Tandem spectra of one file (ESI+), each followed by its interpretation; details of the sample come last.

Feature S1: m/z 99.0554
56.0500 26 C3H6N+ (loss of HNCO)
56.9653 5
57.0452 23 C2H5N2+ (loss of C2H2O)
58.0292 10 C2H4NO+ (loss of C2H3N)
58.0530 13
58.0656 9
59.0608 12
60.0448 7 C2H6NO+ (loss of C2HN)
71.0606 7 C3H7N2+ (loss of CO)
72.0447 46 C3H6NO+ (loss of HCN)
72.0685 15
81.0449 7 C4H5N2+ (loss of H2O)
82.0652 14
83.0241 12 C3H3N2O+ (loss of CH4)
85.0398 6 C3H5N2O+ (loss of CH2)
87.0041 23
88.0042 6
99.0553 100 C4H7N2O+ precursor
ID: Ion C4H7N2O+, likely [M+H]+ of C4H6N2O; structure open. Confidence 0.87. Observed at 3.7 min.

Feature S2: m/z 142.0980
59.0608 66 C2H7N2+ (loss of C4H5NO)
70.0654 52 C4H8N+ (loss of C2H4N2O)
72.0810 78 C4H10N+ (loss of C2H2N2O)
79.0180 100
83.0605 46 C4H7N2+ (loss of C2H5NO)
84.0809 59 C5H10N+ (loss of CH2N2O)
88.0232 71
97.0761 57 C5H9N2+ (loss of CH3NO)
98.0601 49 C5H8NO+ (loss of CH4N2)
98.0965 66
99.0554 44 C4H7N2O+ (loss of C2H5N)
99.0917 45 C5H11N2+ (loss of HNCO)
100.0870 44 C4H10N3+ (loss of C2H2O)
101.0709 40 C4H9N2O+ (loss of C2H3N)
113.9639 86
125.1075 63
131.9743 44
142.0994 48
ID: Tentative composition C6H12N3O+. Confidence 0.78. Observed at 4.0 min.

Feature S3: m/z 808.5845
57.0703 3
60.0813 2
67.0546 3
69.0702 2
81.0700 4 C6H9+
86.0965 31 C5H12N+
95.0856 5 C7H11+
109.1013 2
125.0001 5
146.9820 51 C2H5NaO4P+
184.0737 100
625.5168 7
749.5099 2
ID: Tentative composition C44H84NNaO8P+. Confidence 0.52. Observed at 4.5 min.

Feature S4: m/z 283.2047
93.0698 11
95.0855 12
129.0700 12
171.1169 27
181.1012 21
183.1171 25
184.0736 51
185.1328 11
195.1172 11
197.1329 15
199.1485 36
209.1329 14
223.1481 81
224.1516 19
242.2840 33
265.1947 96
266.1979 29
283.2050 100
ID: Losses from the precursor: H2O to 265.1947. By mass alone: 171.1169 C13H15+, 129.0700 C10H9+, 95.0855 C7H11+, 93.0698 C7H9+. Formula: undetermined. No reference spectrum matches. Observed at 3.7 min.

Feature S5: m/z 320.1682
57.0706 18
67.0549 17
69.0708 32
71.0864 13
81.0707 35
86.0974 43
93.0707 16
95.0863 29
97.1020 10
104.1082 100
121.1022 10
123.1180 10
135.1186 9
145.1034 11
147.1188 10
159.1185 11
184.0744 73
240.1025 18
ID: By mass alone: 123.1180 C9H15+, 121.1022 C9H13+, 104.1082 C5H14NO+, 97.1020 C7H13+, 95.0863 C7H11+, 93.0707 C7H9+, 86.0974 C5H12N+, 81.0707 C6H9+, 71.0864 C5H11+, 69.0708 C5H9+, 67.0549 C5H7+, 57.0706 C4H9+. Commonly read as 104.1082 (choline), though other structures fit. Formula: undetermined. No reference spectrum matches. Observed at 4.3 min.

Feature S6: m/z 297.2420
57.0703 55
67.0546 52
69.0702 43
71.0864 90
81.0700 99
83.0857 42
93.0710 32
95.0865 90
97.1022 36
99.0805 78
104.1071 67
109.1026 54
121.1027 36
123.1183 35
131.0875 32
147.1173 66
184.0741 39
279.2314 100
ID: Losses from the precursor: H2O to 279.2314. By mass alone: 104.1071 C5H14NO+, 97.1022 C7H13+, 95.0865 C7H11+, 93.0710 C7H9+, 83.0857 C6H11+, 81.0700 C6H9+, 71.0864 C5H11+, 69.0702 C5H9+, 67.0546 C5H7+, 57.0703 C4H9+. Commonly read as 104.1071 (choline), though other structures fit. Formula: undetermined. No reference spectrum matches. Observed at 4.2 min.

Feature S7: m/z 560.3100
60.0817 3
86.0965 25 C5H12N+
104.1070 100 C5H14NO+
105.1105 6
125.0017 2
162.9556 5 C2H5KO4P+
184.0736 37
501.2388 11 C23H43KO7P+ (loss of C3H9N)
502.2500 3
560.3150 4 C26H52KNO7P+ precursor
ID: Likely the lipid LPC 18:1 (C26H52NO7P, [M+K]+). Confidence 0.86. Observed at 3.7 min.

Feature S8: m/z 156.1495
70.0654 41 C4H8N+ (loss of C4H10N2)
72.0811 83 C4H10N+ (loss of C4H8N2)
87.0554 31
96.0808 30 C6H10N+ (loss of C2H8N2)
97.0761 48 C5H9N2+ (loss of C3H9N)
98.0964 50 C6H12N+ (loss of C2H6N2)
110.0715 100
111.0918 61 C6H11N2+ (loss of C2H7N)
112.0758 35
112.0872 62 C5H10N3+ (loss of C3H8)
112.1136 24
113.0711 29
113.1074 87 C6H13N2+ (loss of C2H5N)
114.1028 88 C5H12N3+ (loss of C3H6)
115.0868 35
139.1233 33 C8H15N2+ (loss of NH3)
140.0839 38
156.1493 29 C8H18N3+ precursor
ID: Tentative composition C8H18N3+. Confidence 0.76. Observed at 3.9 min.

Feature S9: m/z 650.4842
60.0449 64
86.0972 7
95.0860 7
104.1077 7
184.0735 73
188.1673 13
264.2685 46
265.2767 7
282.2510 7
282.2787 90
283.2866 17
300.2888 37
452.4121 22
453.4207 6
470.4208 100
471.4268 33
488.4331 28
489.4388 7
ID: Losses from the precursor: C6H10O5 to 488.4331, C6H12O6 to 470.4208. By mass alone: 104.1077 C5H14NO+, 95.0860 C7H11+, 86.0972 C5H12N+, 60.0449 C2H6NO+. Formula: undetermined. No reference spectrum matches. Observed at 4.7 min.

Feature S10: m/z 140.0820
57.0452 7 C2H5N2+ (loss of C4H5NO)
58.0292 16 C2H4NO+ (loss of C4H6N2)
71.0606 5 C3H7N2+ (loss of C3H3NO)
72.9374 7
74.0967 11
81.0449 4
90.9477 4
97.0762 5 C5H9N2+ (loss of HNCO)
98.0714 100 C4H8N3+ (loss of C2H2O)
99.0554 27 C4H7N2O+ (loss of C2H3N)
99.0744 5
113.9639 19
116.9720 16
118.9676 8
122.0715 57 C6H8N3+ (loss of H2O)
123.0749 4
131.9746 10
140.0820 65 C6H10N3O+ precursor
ID: Ion C6H10N3O+, likely [M+H]+ of C6H9N3O; structure open. Confidence 0.84. Observed at 4.6 min.

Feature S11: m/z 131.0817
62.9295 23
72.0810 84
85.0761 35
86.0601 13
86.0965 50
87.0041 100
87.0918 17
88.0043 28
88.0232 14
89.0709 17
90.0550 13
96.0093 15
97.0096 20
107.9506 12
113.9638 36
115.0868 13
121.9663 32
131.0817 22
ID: Ion C5H11N2O2+, likely [M+H]+ of C5H10N2O2; structure open. Some main peaks are unassigned, so the spectrum may be mixed. Observed at 3.9 min.

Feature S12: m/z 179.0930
68.0498 4 C4H6N+
91.0542 5
95.0604 22 C5H7N2+ (loss of C3H4N2O)
96.0556 3
97.0761 3
105.0700 5
110.0714 4
119.0493 4
119.0857 12
120.0559 5 C6H6N3+ (loss of C2H5NO)
133.1015 3
136.0872 3
137.0825 100 C6H9N4+ (loss of C2H2O)
138.0865 7
138.1022 4
139.0981 4
161.0822 3
179.0930 18 C8H11N4O+ precursor
ID: Ion C8H11N4O+, likely [M+H]+ of C8H10N4O; structure open. Confidence 0.81. Observed at 4.0 min.

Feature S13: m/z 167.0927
59.0608 5 C2H7N2+
72.0811 6 C4H10N+ (loss of C3HN3O)
83.0605 8 C4H7N2+ (loss of C3H4N2O)
84.0809 11 C5H10N+ (loss of C2HN3O)
84.9598 24
85.0761 6 C4H9N2+ (loss of C3H2N2O)
97.0760 6 C5H9N2+ (loss of C2H2N2O)
102.9703 6
109.0762 17 C6H9N2+ (loss of CH2N2O)
111.0918 27 C6H11N2+ (loss of CN2O)
122.0713 5 C6H8N3+ (loss of CH3NO)
123.0918 6
124.0872 19 C6H10N3+ (loss of HNCO)
125.0824 100 C5H9N4+ (loss of C2H2O)
126.0858 6
126.1026 5
150.1026 13
167.0929 14 C7H11N4O+ precursor
ID: Ion C7H11N4O+, likely [M+H]+ of C7H10N4O; structure open. Confidence 0.71. Observed at 3.9 min.
Chance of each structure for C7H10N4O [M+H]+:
CC(=O)Nc1nnc(C)c(C)n1 (in silico) (7%)
CC(=O)Nc1nc(C)nc(C)n1 (in silico) (4%)
something else (89%)

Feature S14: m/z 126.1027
56.0500 12 C3H6N+ (loss of C3H6N2)
58.0656 26 C3H8N+ (loss of C3H4N2)
59.0608 63 C2H7N2+ (loss of C4H5N)
68.0498 62 C4H6N+ (loss of C2H6N2)
70.0654 56 C4H8N+ (loss of C2H4N2)
82.0653 31 C5H8N+ (loss of CH4N2)
83.0605 34 C4H7N2+ (loss of C2H5N)
84.0557 24 C3H6N3+ (loss of C3H6)
84.0809 19 C5H10N+ (loss of CH2N2)
84.9598 41
85.0761 59 C4H9N2+ (loss of C2H3N)
86.0601 14
86.0839 25
99.0553 11
99.0917 11 C5H11N2+ (loss of HCN)
109.0762 72 C6H9N2+ (loss of NH3)
111.0918 99
126.1027 100 C6H12N3+ precursor
ID: Ion formula C6H12N3+; adduct and structure open. Confidence 1.00. Observed at 3.5 min.

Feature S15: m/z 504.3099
57.0705 6 C4H9+
81.0709 6 C6H9+
86.0965 96 C5H12N+
96.8924 6
104.1082 23 C5H14NO+
120.9674 12
125.0016 32
163.0160 38
184.0736 46
195.0046 9
341.3056 45 C21H41O3+
363.2951 6
443.2608 12
447.2968 24
461.2642 100 C21H43NaO7P+ (loss of C2H5N)
462.2756 22
486.7084 6
504.3079 14 C23H48NNaO7P+ precursor
ID: Ion formula C23H48NNaO7P+; adduct and structure open. Likely class: Glycerophospholipids. Confidence 0.99. Observed at 4.2 min.

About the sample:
Source: Mus musculus
MS platform: Q-Exactive
Preparation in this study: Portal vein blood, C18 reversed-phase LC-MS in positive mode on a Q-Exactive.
Medium: high-fat diet
Latitude and longitude as deposited: 32.84 N, 117.26 W
Genotype: LDLR knockout
Time: 8 weeks
Treatment: air (control)
Material: portal vein blood
Method: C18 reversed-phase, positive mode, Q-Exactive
Title: Mouse Blood Metabolites
Keywords: Mouse, Blood
Accession: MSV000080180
